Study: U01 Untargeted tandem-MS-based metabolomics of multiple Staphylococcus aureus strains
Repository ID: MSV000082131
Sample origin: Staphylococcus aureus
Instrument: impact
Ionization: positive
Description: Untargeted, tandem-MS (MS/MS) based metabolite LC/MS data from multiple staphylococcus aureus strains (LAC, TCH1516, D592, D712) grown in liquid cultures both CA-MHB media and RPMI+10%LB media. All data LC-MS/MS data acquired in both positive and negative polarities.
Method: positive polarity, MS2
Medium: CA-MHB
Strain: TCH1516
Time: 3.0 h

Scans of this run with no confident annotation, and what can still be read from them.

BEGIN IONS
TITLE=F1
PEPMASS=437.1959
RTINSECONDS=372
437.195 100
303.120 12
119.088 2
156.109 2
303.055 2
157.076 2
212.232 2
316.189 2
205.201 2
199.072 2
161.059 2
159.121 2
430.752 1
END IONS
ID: Composition C24H30NaO6+; not identified further. A better scan would help confirm this.

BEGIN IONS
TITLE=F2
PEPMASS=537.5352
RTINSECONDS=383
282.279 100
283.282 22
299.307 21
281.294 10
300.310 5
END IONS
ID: Tentatively N-[2-(hexadecanoylamino)ethyl]hexadecanamide, CCCCCCCCCCCCCCCC(=O)NCCNC(=O)CCCCCCCCCCCCCCC or a related isomer (C34H68N2O2, [M+H]+). Class: Fatty Acyls. Estimated probability 0.67.
Assigned peaks: 281.294 C18H37N2+ | 282.279 C18H36NO+ | 299.307 C18H39N2O+
Chance of each structure for C34H68N2O2 [M+H]+: N-[2-(hexadecanoylamino)ethyl]hexadecanamide, CCCCCCCCCCCCCCCC(=O)NCCNC(=O)CCCCCCCCCCCCCCC 67% | other 33%

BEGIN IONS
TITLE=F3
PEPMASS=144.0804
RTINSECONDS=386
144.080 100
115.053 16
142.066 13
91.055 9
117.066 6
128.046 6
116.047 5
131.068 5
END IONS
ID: Composition C10H10N+; not identified further.
